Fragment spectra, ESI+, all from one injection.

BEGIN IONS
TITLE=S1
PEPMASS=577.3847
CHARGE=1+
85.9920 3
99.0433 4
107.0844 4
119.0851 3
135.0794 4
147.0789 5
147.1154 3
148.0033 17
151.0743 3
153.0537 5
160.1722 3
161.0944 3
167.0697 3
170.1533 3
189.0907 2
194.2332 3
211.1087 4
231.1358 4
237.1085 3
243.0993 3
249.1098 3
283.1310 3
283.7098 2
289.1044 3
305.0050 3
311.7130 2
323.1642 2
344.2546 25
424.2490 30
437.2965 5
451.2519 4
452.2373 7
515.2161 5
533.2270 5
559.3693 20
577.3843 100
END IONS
Ion formula probably C32H53N2O7+. This scan alone may not settle the call. RT = 407 s

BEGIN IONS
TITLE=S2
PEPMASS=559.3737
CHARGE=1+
523.3528 1
541.3618 24 C32H49N2O5+ loss of H2O
542.3650 8
559.3721 100 C32H51N2O6+ precursor
END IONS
Ion formula probably C32H51N2O6+. Estimated probability 0.57. RT = 408 s.
Candidates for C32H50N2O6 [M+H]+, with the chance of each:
- CC1CC(C)CC(C)C(O)C(C#N)=CC=CCC(C2CCCC2C(=O)N2CCOCC2)OC(=O)CC(O)C(C)C1 (0.12)
- CC1(C)CC(C(CC(=O)O)NC(=O)CON=C2C=C3CCC4C(CCC5(C)C4CCC5(C)O)C3(C)CC2)CCO1 (0.04)
- none of these (0.84)

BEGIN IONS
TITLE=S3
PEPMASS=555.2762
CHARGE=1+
95.0850 4
109.1003 4 C8H13+
123.1165 6 C9H15+
126.0214 100 C2H8NO3S+
127.0381 4
145.0493 4 C6H9O4+
165.1267 3
165.1634 6 C12H21+
179.1782 4 C13H23+
208.0635 4 C7H14NO4S+
222.0781 3
235.2412 4
236.0945 4 C9H18NO4S+
250.1105 5 C10H20NO4S+
259.2413 21 C19H31+
264.1252 11 C11H22NO4S+
276.1255 4
277.2516 42 C19H33O+
278.1409 24 C12H24NO4S+
290.1409 18 C13H24NO4S+
292.1565 9 C13H26NO4S+
304.1574 8 C14H26NO4S+
306.1724 7 C14H28NO4S+
318.1725 5 C15H28NO4S+
320.1878 16 C15H30NO4S+
332.1874 5 C16H30NO4S+
384.2556 13 C21H38NO3S+
402.2657 68 C21H40NO4S+
412.2520 9 C19H42NO4S2+
END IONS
C24H47N2O8S2+; most likely C24H46N2O8S2 as [M+H]+. No structure assigned. Estimated probability 0.75. RT = 411 s

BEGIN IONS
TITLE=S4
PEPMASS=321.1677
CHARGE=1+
91.0539 1 C7H7+
167.0688 1 C9H11O3+
177.0890 1
187.1114 1 C13H15O+
191.1064 1 C12H15O2+
201.0909 1 C13H13O2+
201.1272 1 C14H17O+
212.2374 1
215.1058 1 C14H15O2+
215.1430 1 C15H19O+
225.1271 1 C16H17O+ loss of H9NaO4
228.2311 2
229.0840 1
229.1216 1 C15H17O2+ loss of CH9NaO3
229.1586 1 C16H21O+ loss of H5NaO4
233.1148 1
233.1530 1 C15H21O2+ loss of CH5NaO3
243.1020 1
243.1373 1 C16H19O2+ loss of H7NaO3
247.0958 1
247.1310 1 C15H19O3+ loss of CH7NaO2
257.1147 1
257.1538 1
261.1092 2 C13H18NaO4+ loss of C3H8O
261.1474 2 C16H21O3+ loss of H5NaO2
271.0957 1
271.1297 1
275.1632 1
279.0965 1
289.1059 1
289.1404 1 C15H22NaO4+ loss of CH4O
293.1171 1
293.1558 1
303.1591 2
303.1953 1
321.1660 100 C16H26NaO5+ precursor
END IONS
Ion formula probably C16H26NaO5+. Estimated probability 0.72. RT = 414 s

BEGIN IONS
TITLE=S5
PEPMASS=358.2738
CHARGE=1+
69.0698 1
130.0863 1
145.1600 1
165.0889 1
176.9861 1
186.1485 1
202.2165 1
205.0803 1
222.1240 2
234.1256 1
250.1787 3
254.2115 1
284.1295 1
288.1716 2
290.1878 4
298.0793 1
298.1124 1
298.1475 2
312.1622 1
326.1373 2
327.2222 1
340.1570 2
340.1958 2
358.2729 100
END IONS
Ion formula probably C23H36NO2+. This scan alone may not settle the call. RT = 419 s

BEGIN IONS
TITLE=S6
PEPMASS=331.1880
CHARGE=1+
177.0880 3
187.1110 2 C13H15O+
197.1328 2
201.0909 2 C13H13O2+
203.1071 3
211.1104 3 C15H15O+
215.1063 2 C14H15O2+
225.1268 5 C16H17O+
227.1427 2 C16H19O+
229.0865 2
229.1209 4 C15H17O2+
239.1070 3
239.1425 2 C17H19O+ loss of C3H8O3
243.0993 3
243.1366 4 C16H19O2+ loss of C4H8O2
253.1218 5 C17H17O2+ loss of C3H10O2
253.1581 2 C18H21O+ loss of C2H6O3
257.1155 4 C16H17O3+ loss of C4H10O
257.1525 5 C17H21O2+ loss of C3H6O2
267.1375 2 C18H19O2+ loss of C2H8O2
267.1729 6 C19H23O+ loss of CH2O2 + H2O
271.0933 4
271.1313 9 C17H19O3+ loss of C3H8O
271.1683 7 C18H23O2+ loss of C2H4O2
275.1283 2
281.1539 2
285.1479 7 C18H21O3+ loss of C2H6O
285.1834 6 C19H25O2+ loss of CH2O2
287.1601 4
295.1702 2
299.1290 5
299.1649 3
303.1581 3 C18H23O4+ loss of C2H4
313.1436 7
313.1794 12 C20H25O3+ loss of H2O
331.1888 100 C20H27O4+ precursor
END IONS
Ion formula probably C20H27O4+. Estimated probability 0.79. RT = 420 s

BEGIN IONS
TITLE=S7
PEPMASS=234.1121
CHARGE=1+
74.0228 4
100.0388 10 C4H6NO2+
114.0454 3
135.0798 38 C9H11O+ loss of C4H5NO2
138.0450 4
142.0401 4
145.0639 4
145.1004 10 C11H13+ loss of C2H3NO3
147.0797 20 C10H11O+ loss of C3H5NO2
150.0454 6
155.0843 7 C12H11+ loss of CH5NO3
156.0561 11 C11H8O+•
159.9976 4
161.0953 39 C11H13O+ loss of C2H3NO2
166.0405 11
170.0357 8
173.0952 100 C12H13O+ loss of CH3NO2
185.0373 3
186.0453 4
190.0404 47
194.0354 16
198.0456 28
202.0403 5
204.0562 6
208.0516 5
209.0381 5
210.0442 5
213.0323 5
214.0405 47
218.0353 18
219.0791 4
219.1152 5
222.0456 56
226.0411 5
228.0566 8
232.0520 4
END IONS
C13H16NO3+; most likely C13H15NO3 as [M+H]+. No structure assigned. Likely class: Phenol ethers. Estimated probability 0.86. RT = 421 s

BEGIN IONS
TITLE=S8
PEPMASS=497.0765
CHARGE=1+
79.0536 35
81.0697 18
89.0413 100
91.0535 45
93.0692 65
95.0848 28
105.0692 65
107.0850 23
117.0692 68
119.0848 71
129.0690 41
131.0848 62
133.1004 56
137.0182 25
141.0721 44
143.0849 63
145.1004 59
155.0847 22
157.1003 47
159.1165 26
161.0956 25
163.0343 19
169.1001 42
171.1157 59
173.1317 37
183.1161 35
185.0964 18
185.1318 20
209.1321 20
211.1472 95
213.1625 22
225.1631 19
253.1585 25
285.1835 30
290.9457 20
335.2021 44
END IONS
Small ions: 173.1317 C13H17+, 171.1157 C13H15+, 169.1001 C13H13+, 159.1165 C12H15+, 157.1003 C12H13+, 155.0847 C12H11+, 145.1004 C11H13+, 143.0849 C11H11+, 133.1004 C10H13+, 131.0848 C10H11+, 129.0690 C10H9+, 119.0848 C9H11+, 117.0692 C9H9+, 107.0850 C8H11+, 105.0692 C8H9+, 95.0848 C7H11+, 93.0692 C7H9+, 91.0535 C7H7+, 81.0697 C6H9+, 79.0536 C6H7+. RT = 426 s

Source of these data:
Source given for the study: environmental samples
Instrument: LTQ Orbitrap Elite
Preparation in this study: Water extracted by PPL solid-phase extraction; aerosol collected on quartz fiber filters and extracted; LC-MS/MS in positive mode on LTQ Orbitrap Elite.
Site: Imperial Beach
Extract: PPL solid-phase extraction
Method: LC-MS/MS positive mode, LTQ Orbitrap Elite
Material: seawater or river water
Latitude and longitude as deposited: 32.58 N, 117.14 W
Setting: pier ocean water
Title: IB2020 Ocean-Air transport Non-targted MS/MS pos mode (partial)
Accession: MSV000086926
